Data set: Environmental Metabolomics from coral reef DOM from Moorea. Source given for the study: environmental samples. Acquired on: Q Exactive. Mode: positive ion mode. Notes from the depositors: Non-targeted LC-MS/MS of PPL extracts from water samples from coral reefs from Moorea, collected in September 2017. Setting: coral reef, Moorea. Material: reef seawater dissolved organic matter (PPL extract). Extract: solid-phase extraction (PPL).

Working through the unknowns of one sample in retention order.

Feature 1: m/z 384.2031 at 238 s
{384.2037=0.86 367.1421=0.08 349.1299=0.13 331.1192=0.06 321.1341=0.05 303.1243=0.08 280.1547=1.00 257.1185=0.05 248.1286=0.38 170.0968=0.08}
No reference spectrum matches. Tentative formulas, best first: C19H30NO7+, score 0.39. Fragments with one fitting formula: 170.0968 C12H12N+.

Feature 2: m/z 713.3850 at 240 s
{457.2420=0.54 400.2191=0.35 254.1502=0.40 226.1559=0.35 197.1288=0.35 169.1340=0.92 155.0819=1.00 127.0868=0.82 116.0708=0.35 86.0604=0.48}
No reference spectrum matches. No formula scored well. Fragments with one fitting formula: 116.0708 C5H10NO2+, 86.0604 C4H8NO+.

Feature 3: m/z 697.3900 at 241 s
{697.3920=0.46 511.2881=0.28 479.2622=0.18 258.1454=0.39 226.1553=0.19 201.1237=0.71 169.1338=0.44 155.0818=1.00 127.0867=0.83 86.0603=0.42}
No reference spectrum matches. No formula scored well. Fragments with one fitting formula: 86.0603 C4H8NO+.

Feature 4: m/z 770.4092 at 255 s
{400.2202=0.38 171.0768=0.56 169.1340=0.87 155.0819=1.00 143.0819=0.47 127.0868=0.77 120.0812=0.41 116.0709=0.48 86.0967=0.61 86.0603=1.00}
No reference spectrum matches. No formula scored well. Fragments with one fitting formula: 120.0812 C8H10N+, 116.0709 C5H10NO2+, 86.0967 C5H12N+, 86.0603 C4H8NO+.

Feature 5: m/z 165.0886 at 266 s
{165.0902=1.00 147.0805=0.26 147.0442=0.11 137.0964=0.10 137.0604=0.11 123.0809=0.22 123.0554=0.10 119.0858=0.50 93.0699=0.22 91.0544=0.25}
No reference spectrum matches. No formula scored well. Fragments with one fitting formula: 93.0699 C7H9+, 91.0544 C7H7+.

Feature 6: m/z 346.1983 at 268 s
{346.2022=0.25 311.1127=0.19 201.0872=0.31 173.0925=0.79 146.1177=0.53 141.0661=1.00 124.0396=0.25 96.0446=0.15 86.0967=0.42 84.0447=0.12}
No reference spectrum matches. Tentative formulas, best first: C15H28N3O6+, score 0.12. Fragments with one fitting formula: 141.0661 C6H9N2O2+, 86.0967 C5H12N+, 84.0447 C4H6NO+.

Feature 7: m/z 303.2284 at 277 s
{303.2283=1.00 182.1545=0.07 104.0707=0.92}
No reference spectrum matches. Tentative formulas, best first: C15H31N2O4+, score 0.87. Top candidate: [M+H]+ of C15H30N2O4. Under C15H31N2O4+: fragment formulas: 182.1545 C11H20NO+, 104.0707 C4H10NO2+.

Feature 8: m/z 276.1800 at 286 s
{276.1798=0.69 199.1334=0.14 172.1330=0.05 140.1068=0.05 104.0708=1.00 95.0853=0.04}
Tentative composition C13H26NO5+. This scan alone may not settle the call.
Peaks:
276.1798 precursor
199.1334 C11H19O3+
172.1330 C9H18NO2+
140.1068 C8H14NO+
104.0708 C4H10NO2+
95.0853 C7H11+

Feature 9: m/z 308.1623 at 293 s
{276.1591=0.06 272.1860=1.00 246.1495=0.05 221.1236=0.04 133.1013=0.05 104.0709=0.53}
Tentative composition C18H23NNaO2+. Another ion of the same compound would help confirm this. Much of the strong signal is not assigned to this ion.

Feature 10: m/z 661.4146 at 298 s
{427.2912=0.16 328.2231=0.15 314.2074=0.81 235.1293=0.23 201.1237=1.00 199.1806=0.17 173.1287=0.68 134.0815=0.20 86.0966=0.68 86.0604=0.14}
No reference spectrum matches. No formula scored well. Fragments with one fitting formula: 134.0815 C5H12NO3+, 86.0966 C5H12N+, 86.0604 C4H8NO+.

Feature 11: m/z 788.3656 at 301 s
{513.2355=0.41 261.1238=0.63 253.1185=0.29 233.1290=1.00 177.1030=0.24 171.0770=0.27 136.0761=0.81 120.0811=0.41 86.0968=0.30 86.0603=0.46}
Ion C40H50N7O10+, likely [M+H]+ of C40H49N7O10; structure open.
Peaks:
513.2355 C26H33N4O7+
261.1238 C14H17N2O3+
233.1290 C13H17N2O2+
177.1030 C10H13N2O+
171.0770 C7H11N2O3+
136.0761 C8H10NO+
120.0811 C8H10N+
86.0968 C5H12N+
86.0603 C4H8NO+

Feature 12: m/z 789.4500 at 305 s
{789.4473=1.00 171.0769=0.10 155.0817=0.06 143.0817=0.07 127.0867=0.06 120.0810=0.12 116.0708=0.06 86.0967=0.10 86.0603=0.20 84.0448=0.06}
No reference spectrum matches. No formula scored well. Fragments with one fitting formula: 143.0817 C6H11N2O2+, 120.0810 C8H10N+, 116.0708 C5H10NO2+, 86.0967 C5H12N+, 86.0603 C4H8NO+, 84.0448 C4H6NO+.

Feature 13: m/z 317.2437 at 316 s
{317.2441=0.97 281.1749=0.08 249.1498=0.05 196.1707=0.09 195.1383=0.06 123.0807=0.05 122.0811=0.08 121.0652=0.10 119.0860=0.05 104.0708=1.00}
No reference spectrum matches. Tentative formulas, best first: C16H33N2O4+, score 0.28. Fragments with one fitting formula: 122.0811 C4H12NO3+, 104.0708 C4H10NO2+.

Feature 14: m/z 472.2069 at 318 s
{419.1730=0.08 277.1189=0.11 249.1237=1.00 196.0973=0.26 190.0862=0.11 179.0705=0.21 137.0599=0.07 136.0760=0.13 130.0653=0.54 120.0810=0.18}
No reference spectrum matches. No formula scored well. Fragments with one fitting formula: 130.0653 C9H8N+, 120.0810 C8H10N+.

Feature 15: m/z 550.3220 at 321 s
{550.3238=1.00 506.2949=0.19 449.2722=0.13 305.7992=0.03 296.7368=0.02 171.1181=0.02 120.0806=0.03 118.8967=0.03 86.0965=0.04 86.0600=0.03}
Ion C25H45N5NaO7+, likely [M+Na]+ of C25H45N5O7; structure open. This scan alone may not settle the call.
Peaks:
550.3238 precursor
449.2722 C21H38N4NaO5+
171.1181 C13H15+
120.0806 C8H10N+
86.0965 C5H12N+
86.0600 C4H8NO+

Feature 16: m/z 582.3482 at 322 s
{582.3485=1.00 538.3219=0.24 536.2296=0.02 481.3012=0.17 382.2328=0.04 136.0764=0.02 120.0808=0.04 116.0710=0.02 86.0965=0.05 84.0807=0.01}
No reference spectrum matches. No formula scored well. Fragments with one fitting formula: 136.0764 C8H10NO+, 120.0808 C8H10N+, 116.0710 C5H10NO2+, 86.0965 C5H12N+, 84.0807 C5H10N+.

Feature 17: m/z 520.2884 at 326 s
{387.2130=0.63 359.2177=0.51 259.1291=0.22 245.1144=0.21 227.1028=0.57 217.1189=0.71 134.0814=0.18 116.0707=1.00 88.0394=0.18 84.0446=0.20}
Ion C23H42N3O10+, likely [M+H]+ of C23H41N3O10; structure open.
Peaks:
387.2130 C18H31N2O7+
359.2177 C17H31N2O6+
259.1291 C11H19N2O5+
245.1144 C10H17N2O5+
227.1028 C10H15N2O4+
217.1189 C9H17N2O4+
134.0814 C5H12NO3+
116.0707 C5H10NO2+
88.0394 C3H6NO2+
84.0446 C4H6NO+

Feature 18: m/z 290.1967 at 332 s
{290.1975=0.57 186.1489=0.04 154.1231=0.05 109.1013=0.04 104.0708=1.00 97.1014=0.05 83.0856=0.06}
Tentative composition C14H28NO5+. Another ion of the same compound would help confirm this.
Peaks:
290.1975 precursor
186.1489 C10H20NO2+
154.1231 C9H16NO+
109.1013 C8H13+
104.0708 C4H10NO2+
97.1014 C7H13+
83.0856 C6H11+

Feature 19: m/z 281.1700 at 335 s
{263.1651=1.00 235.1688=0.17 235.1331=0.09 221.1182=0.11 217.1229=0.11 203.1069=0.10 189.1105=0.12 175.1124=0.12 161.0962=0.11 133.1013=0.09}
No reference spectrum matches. No formula scored well. Fragments with one fitting formula: 133.1013 C10H13+.

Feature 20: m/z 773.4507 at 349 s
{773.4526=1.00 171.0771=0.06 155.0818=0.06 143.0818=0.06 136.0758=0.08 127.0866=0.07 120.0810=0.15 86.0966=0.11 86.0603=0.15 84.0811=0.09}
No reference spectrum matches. No formula scored well. Fragments with one fitting formula: 120.0810 C8H10N+, 86.0966 C5H12N+, 86.0603 C4H8NO+, 84.0811 C5H10N+.

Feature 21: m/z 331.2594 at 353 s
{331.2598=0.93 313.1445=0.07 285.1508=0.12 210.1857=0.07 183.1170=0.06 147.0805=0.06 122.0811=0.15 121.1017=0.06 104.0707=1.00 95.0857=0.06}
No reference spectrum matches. Tentative formulas, best first: C17H35N2O4+, score 0.19. Fragments with one fitting formula: 122.0811 C4H12NO3+, 121.1017 C9H13+, 104.0707 C4H10NO2+, 95.0857 C7H11+.

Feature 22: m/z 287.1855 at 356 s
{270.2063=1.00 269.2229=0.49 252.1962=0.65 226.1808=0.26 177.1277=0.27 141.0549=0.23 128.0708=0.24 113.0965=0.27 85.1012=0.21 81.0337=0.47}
Tentative composition C15H27O5+. Another ion of the same compound would help confirm this.
Peaks:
177.1277 C12H17O+
141.0549 C7H9O3+
113.0965 C7H13O+
85.1012 C6H13+
81.0337 C5H5O+

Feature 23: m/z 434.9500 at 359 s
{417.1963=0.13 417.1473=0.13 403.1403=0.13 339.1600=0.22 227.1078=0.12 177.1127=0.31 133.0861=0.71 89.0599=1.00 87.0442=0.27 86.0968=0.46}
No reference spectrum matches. No formula scored well. Fragments with one fitting formula: 89.0599 C4H9O2+, 87.0442 C4H7O2+, 86.0968 C5H12N+.

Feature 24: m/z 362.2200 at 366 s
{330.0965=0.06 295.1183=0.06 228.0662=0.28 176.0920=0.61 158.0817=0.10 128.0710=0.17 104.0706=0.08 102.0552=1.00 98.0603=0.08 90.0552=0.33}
Tentative composition C17H32NO7+.
Peaks:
176.0920 C7H14NO4+
158.0817 C7H12NO3+
128.0710 C6H10NO2+
104.0706 C4H10NO2+
102.0552 C4H8NO2+
98.0603 C5H8NO+
90.0552 C3H8NO2+

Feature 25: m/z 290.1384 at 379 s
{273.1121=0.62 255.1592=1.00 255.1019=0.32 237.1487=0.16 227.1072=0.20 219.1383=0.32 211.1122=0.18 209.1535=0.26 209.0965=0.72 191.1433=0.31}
Ion C16H20NO4+, likely [M+NH4]+ of C16H16O4; structure open.
Peaks:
273.1121 C16H17O4+
255.1019 C16H15O3+
227.1072 C15H15O2+
219.1383 C14H19O2+
211.1122 C15H15O+
209.0965 C15H13O+
191.1433 C13H19O+

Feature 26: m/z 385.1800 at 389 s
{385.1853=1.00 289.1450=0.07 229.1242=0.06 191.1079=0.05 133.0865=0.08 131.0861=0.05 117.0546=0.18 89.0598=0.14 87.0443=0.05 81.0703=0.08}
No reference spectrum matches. Tentative formulas, best first: C18H29N2O5S+, score 0.21. Fragments with one fitting formula: 133.0865 C6H13O3+, 131.0861 C10H11+, 117.0546 C5H9O3+, 89.0598 C4H9O2+, 87.0443 C4H7O2+, 81.0703 C6H9+.

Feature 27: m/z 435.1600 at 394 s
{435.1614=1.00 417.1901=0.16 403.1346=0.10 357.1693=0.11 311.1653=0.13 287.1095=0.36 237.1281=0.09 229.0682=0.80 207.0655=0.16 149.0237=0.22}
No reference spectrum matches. Tentative formulas, best first: C21H27N2O6S+, score 0.08. Precursor loses CH4O to 403.1346.

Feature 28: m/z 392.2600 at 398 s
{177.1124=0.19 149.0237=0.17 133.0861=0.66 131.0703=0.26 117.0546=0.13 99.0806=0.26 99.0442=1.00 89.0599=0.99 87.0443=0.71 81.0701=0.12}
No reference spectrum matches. No formula scored well. Fragments with one fitting formula: 117.0546 C5H9O3+, 89.0599 C4H9O2+, 87.0443 C4H7O2+, 81.0701 C6H9+.

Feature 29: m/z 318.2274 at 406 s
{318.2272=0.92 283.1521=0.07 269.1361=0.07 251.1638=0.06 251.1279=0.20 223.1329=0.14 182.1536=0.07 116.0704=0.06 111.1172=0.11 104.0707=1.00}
Ion C16H32NO5+, likely [M+H]+ of C16H31NO5; structure open. Class: Fatty Acyls. This scan alone may not settle the call.
Peaks:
318.2272 precursor
251.1638 C15H23O3+
223.1329 C13H19O3+
182.1536 C11H20NO+
116.0704 C5H10NO2+
111.1172 C8H15+
104.0707 C4H10NO2+

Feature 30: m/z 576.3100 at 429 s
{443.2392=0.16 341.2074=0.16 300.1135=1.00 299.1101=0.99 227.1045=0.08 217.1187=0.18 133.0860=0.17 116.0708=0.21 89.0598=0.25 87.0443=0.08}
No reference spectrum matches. No formula scored well. Fragments with one fitting formula: 116.0708 C5H10NO2+, 89.0598 C4H9O2+, 87.0443 C4H7O2+.

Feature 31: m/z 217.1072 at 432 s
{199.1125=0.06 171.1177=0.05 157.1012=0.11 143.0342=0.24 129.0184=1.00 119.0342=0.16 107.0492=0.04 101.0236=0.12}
Ion C10H17O5+, likely [M+H]+ of C10H16O5; structure open.
Peaks:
143.0342 C6H7O4+
129.0184 C5H5O4+
119.0342 C4H7O4+
107.0492 C7H7O+
101.0236 C4H5O3+

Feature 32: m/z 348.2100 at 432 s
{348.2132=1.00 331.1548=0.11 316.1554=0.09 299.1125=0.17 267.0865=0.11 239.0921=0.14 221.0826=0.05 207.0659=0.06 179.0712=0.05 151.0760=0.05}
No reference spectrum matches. No formula scored well.

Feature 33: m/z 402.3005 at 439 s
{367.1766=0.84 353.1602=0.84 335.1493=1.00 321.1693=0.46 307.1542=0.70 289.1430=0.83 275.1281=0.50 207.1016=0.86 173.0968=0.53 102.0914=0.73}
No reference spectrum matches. No formula scored well.

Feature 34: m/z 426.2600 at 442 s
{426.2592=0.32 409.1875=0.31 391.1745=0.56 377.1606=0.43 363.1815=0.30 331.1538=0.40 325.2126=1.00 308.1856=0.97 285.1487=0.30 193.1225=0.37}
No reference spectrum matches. No formula scored well.
